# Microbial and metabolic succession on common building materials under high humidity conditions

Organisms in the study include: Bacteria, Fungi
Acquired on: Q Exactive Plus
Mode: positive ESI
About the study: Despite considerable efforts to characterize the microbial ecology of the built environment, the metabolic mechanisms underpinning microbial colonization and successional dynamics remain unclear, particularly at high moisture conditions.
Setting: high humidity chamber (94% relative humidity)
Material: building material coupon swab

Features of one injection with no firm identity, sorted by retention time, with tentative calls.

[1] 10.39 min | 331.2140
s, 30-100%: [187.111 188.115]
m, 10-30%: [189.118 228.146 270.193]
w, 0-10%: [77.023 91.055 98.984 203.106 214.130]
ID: Small ions: 91.055 C7H7+, 77.023 C2H5O3+.

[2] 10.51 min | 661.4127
s, 30-100%: [222.110 462.257 [C22H37N3NaO6+] 476.271 548.330 [C27H47N3NaO7+] 589.352 661.413 [C33H58N4NaO8+ (precursor)]]
m, 10-30%: [315.195 [C20H27O3+] 335.194 349.207 377.203]
ID: Likely formula C33H58N4O8 ([M+Na]+, ion C33H58N4NaO8+). Likely class: Peptidomimetics. Estimated probability 0.91.
Possible structures for C33H58N4O8 [M+Na]+ (probability): CC(C)CC1NC(=O)C(C(C)C)NC(=O)CC(C)COC(=O)C(CC(C)C)N(C)C(=O)C(C(C)C)NC(=O)C(C(C)C)OC1=O: 0.14 | Sporidesmolide-I, CC(C)CC1N=C(O)C(C(C)C)N=C(O)C(C(C)C)OC(=O)C(CC(C)C)N(C)C(=O)C(C(C)C)N=C(O)C(C(C)C)OC1=O: 0.05 | not listed: 0.81

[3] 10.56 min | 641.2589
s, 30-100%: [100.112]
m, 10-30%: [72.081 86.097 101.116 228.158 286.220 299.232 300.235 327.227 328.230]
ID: Small ions: 100.112 C6H14N+, 86.097 C5H12N+, 72.081 C4H10N+. Often a marker: 86.097 (leucine or isoleucine immonium); isomers are possible.

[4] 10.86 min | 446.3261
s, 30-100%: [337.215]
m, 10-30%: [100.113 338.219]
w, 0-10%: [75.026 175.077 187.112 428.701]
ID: Ion formula probably C27H44NO4+. Much of the strong signal is not assigned to this ion.

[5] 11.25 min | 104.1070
s, 30-100%: [104.107 [C5H14NO+ (precursor)]]
m, 10-30%: [58.066 [C3H8N+ (C2H6O lost)] 60.081 [C3H10N+ (C2H4O lost)]]
w, 0-10%: [79.920 95.049]
ID: [M]+ of C5H14NO; a weak lead is Choline, C[N+](C)(C)CCO or something close to it. Likely class: Organonitrogen compounds. Estimated probability 0.60.
Possible structures for C5H14NO [M]+ (probability): Choline, C[N+](C)(C)CCO: 0.49 | not listed: 0.51

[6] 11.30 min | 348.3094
s, 30-100%: [81.070 [C6H9+] 95.086 [C7H11+] 109.101 [C8H13+] 313.272]
m, 10-30%: [57.071 [C4H9+] 67.055 [C5H7+] 71.086 [C5H11+] 83.086 [C6H11+] 85.102 [C6H13+] 97.101 [C7H13+]]
ID: Ion formula C19H42NO4+; adduct and structure open. Likely class: Glycerolipids. Estimated probability 1.00.

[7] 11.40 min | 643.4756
s, 30-100%: [67.055 [C5H7+] 81.070 [C6H9+] 95.086 [C7H11+] 137.132 [C10H17+] 155.143 [C10H19O+] 161.132 [C12H17+] 187.112 [C13H15O+]]
m, 10-30%: [293.212 [C18H29O3+] 313.178 315.193]
ID: Ion formula probably C36H67O9+. Estimated probability 0.59.

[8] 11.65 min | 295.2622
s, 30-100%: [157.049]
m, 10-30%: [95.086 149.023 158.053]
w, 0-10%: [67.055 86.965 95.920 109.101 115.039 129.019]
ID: Ion formula C19H35O2+; adduct and structure open. Another ion of the same compound would help confirm this. Much of the strong signal is not assigned to this ion.
